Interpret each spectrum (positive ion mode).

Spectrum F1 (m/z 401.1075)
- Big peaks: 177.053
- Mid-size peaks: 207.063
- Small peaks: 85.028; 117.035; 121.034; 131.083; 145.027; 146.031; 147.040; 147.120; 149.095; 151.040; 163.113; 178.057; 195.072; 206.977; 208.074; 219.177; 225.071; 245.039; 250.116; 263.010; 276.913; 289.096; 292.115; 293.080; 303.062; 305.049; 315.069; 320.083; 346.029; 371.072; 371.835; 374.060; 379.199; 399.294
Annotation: Best ion formula, uncertain: C17H21O11+. Estimated probability 0.58. Elutes at 1.9 min.
Peak assignments: 207.063 C11H11O4+ (loss of C6H10O7); 177.053 C10H9O3+; 151.040 C8H7O3+; 145.027 C9H5O2+; 85.028 C4H5O2+
Chance of each structure for C17H20O11 [M+H]+: 15% COc1cc(C=CC(=O)OC(C(=O)O)C(O)C(OC)C(O)C(=O)O)ccc1O; 85% something else

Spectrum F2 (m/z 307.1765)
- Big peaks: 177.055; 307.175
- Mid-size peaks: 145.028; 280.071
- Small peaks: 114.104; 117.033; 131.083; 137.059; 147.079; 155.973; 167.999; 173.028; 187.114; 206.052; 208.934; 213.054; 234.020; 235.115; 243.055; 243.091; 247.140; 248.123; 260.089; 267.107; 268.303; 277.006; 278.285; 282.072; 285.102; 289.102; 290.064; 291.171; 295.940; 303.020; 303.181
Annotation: The ion is C15H23N4O3+. This scan alone may not settle the call. Elutes at 1.9 min.

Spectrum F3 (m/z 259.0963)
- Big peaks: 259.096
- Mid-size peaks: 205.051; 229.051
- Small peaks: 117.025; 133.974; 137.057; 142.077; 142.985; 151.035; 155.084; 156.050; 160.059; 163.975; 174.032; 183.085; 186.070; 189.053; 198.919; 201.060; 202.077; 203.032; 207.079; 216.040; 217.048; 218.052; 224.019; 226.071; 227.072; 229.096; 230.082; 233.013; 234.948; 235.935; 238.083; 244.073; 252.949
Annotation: The ion is C15H15O4+. Elutes at 2.1 min.

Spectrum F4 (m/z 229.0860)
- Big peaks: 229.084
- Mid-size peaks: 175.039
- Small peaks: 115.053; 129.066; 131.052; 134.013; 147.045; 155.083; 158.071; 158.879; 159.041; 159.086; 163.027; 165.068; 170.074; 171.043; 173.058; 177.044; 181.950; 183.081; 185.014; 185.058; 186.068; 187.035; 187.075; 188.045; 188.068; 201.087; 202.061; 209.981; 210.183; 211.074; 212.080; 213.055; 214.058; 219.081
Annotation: The ion is C14H13O3+. This scan alone may not settle the call. Elutes at 2.1 min.

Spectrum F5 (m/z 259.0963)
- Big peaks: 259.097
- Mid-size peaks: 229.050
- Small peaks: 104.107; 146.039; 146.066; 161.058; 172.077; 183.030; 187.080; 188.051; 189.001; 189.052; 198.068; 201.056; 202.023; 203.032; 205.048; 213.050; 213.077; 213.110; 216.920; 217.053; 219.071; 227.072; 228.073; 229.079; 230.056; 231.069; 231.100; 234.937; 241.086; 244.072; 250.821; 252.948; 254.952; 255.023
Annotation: The ion is C15H15O4+. Elutes at 2.1 min.

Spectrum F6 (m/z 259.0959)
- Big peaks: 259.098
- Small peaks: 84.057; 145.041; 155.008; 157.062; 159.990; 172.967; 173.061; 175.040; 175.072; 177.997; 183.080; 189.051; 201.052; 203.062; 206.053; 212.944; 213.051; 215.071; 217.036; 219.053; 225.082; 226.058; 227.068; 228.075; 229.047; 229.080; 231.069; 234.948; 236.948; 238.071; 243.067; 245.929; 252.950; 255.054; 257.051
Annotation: Best ion formula, uncertain: C15H15O4+. Elutes at 2.2 min.

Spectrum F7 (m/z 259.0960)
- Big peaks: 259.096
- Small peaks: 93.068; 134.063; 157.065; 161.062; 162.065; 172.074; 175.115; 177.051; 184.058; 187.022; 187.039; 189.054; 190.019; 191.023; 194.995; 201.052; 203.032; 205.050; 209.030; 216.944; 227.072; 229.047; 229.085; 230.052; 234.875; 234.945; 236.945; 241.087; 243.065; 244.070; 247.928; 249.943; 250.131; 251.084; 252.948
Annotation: The ion is C15H15O4+. Elutes at 2.2 min.

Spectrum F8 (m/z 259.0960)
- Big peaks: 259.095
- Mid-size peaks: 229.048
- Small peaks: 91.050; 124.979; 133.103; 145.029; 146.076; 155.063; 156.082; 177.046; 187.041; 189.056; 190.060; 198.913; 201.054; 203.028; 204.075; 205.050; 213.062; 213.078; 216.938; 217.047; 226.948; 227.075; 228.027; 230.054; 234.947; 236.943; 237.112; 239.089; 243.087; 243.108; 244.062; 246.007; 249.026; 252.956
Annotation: Best ion formula, uncertain: C15H15O4+. Elutes at 2.2 min.

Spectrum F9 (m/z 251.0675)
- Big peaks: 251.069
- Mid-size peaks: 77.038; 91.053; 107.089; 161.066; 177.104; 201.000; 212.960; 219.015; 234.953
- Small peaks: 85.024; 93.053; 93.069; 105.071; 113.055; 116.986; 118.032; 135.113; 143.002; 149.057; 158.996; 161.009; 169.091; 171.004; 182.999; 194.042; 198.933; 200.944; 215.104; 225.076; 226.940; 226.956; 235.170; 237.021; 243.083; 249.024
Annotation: Best ion formula, uncertain: C14H12NaO3+. This ion alone may not settle the call. Some main peaks are unassigned, so the spectrum may be mixed. Elutes at 2.3 min.

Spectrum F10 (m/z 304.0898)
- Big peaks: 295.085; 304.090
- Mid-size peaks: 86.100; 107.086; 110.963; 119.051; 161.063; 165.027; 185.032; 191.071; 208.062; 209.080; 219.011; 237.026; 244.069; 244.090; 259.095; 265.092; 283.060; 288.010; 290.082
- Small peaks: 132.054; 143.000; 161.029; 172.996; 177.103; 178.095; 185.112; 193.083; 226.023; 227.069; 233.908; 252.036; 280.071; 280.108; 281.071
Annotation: Neutral losses: C2H4O2 to 244.069. Formula: undetermined. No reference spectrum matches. Elutes at 2.3 min.

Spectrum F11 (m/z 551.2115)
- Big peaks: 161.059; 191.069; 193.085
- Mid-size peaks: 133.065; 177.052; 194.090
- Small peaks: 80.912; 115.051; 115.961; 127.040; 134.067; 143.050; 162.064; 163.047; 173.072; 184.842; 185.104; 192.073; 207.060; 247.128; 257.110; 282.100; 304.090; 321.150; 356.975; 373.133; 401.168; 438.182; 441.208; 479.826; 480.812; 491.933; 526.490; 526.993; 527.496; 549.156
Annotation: The ion is C27H35O12+. This scan alone may not settle the call. Estimated probability 0.94. Elutes at 2.3 min.
Peak assignments: 401.168 C15H29O12+ (loss of C12H6); 373.133 C13H25O12+ (loss of C14H10); 321.150 C21H21O3+; 193.085 C11H13O3+; 191.069 C11H11O3+; 161.059 C10H9O2+; 133.065 C9H9O+; 127.040 C6H7O3+
Chance of each structure: 4% Guaiacylglycerol beta-sinapyl ether 7-O-glucoside, COc1cc(C(OC2OC(CO)C(O)C(O)C2O)C(CO)Oc2c(OC)cc(C=CCO)cc2OC)ccc1O as [M+H-H2O]+; 3% Citrusin B, COc1cc(C(O)C(CO)Oc2c(OC)cc(C=CCO)cc2OC)ccc1OC1OC(CO)C(O)C(O)C1O as [M+H-H2O]+; 3% COc1cc(C2Oc3cc(C=CCOC4OC(C)C(O)C(O)C4O)cc(OC)c3OC2CO)cc(OC)c1O as [M+H]+ (in silico); 90% something else

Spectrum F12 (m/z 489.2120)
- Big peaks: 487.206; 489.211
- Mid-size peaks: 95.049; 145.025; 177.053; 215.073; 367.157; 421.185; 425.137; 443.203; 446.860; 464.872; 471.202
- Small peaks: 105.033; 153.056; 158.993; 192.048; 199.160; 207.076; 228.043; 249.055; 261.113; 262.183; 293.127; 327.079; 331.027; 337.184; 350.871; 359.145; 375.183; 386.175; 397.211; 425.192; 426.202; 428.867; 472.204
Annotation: Best ion formula, uncertain: C26H33O9+. This scan alone may not settle the call. Elutes at 2.4 min.

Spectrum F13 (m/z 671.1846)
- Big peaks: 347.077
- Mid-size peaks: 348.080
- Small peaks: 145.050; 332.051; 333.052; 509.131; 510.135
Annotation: Ion C29H35O18+, likely [M+H]+ of C29H34O18; structure open. Estimated probability 0.97. Elutes at 2.4 min.
Peak assignments: 509.131 C23H25O13+ (loss of C6H10O5); 347.077 C17H15O8+
Chance of each structure for C29H34O18 [M+H]+: 8% COc1cc(-c2oc3cc(O)c(OC)c(O)c3c(=O)c2OC2OC(COC3OC(CO)C(O)C(O)C3O)C(O)C(O)C2O)ccc1O; 3% Limocitrin 3-O-sophoroside, COc1cc(-c2oc3c(OC)c(O)cc(O)c3c(=O)c2OC2OC(CO)C(O)C(O)C2OC2OC(CO)C(O)C(O)C2O)ccc1O; 3% COc1cc(-c2oc3c(OC)c(O)cc(O)c3c(=O)c2OC2OC(COC3OC(CO)C(O)C(O)C3O)C(O)C(O)C2O)ccc1O (in silico); 86% something else

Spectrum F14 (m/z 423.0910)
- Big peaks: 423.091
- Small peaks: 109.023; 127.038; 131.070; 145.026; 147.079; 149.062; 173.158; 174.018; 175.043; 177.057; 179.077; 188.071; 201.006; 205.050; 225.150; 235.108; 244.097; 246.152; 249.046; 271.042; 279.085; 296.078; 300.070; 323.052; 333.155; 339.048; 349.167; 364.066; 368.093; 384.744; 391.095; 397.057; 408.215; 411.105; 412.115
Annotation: The ion is C17H20NaO11+. This scan alone may not settle the call. Elutes at 2.4 min.

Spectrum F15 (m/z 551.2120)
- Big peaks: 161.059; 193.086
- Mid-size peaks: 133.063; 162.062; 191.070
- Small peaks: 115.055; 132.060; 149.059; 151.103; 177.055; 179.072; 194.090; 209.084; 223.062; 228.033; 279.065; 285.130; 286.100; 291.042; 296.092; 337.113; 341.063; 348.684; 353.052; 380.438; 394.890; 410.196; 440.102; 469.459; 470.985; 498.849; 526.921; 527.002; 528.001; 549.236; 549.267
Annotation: Ion C27H35O12+, likely [M+H]+ of C27H34O12; structure open. Estimated probability 0.72. Elutes at 2.4 min.
Peak assignments: 353.052 C15H13O10+ (loss of C12H22O2); 279.065 C17H11O4+; 193.086 C11H13O3+; 191.070 C11H11O3+; 177.055 C10H9O3+; 161.059 C10H9O2+; 115.055 C9H7+

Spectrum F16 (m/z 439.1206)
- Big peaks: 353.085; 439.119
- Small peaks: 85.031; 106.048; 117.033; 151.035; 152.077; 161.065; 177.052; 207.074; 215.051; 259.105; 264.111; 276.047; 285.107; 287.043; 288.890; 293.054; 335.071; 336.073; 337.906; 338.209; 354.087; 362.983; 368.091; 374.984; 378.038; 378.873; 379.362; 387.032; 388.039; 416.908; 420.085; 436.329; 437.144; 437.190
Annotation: Ion C18H24NaO11+, likely [M+Na]+ of C18H24O11; structure open. This scan alone may not settle the call. Estimated probability 0.90. Elutes at 2.4 min.
Peak assignments: 439.119 precursor; 335.071 C14H16NaO8+ (loss of C4H8O3); 285.107 C15H18NaO4+ (loss of C3H6O7); 177.052 C8H10NaO3+; 151.035 C6H8NaO3+; 117.033 C8H5O+
Chance of each structure for C18H24O11 [M+Na]+: 17% COc1cc(C(=O)OCC2OC(OC(C)(C)C(=O)O)C(O)C(O)C2O)ccc1O (in silico); 83% something else

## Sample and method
Sample origin: Citrus sinensis
Instrument: maXis 4G
Preparation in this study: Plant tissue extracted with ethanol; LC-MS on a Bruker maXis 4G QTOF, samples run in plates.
Study design: Citrus trees in groves affected by huanglongbing (HLB, citrus greening) were sampled for leaves, roots and budwood, and extracted with ethanol for untargeted metabolomics. The design compares tissues and disease ratings across rootstocks, scions and groves.
Strain: Hamlin
Material: Budwood
Study: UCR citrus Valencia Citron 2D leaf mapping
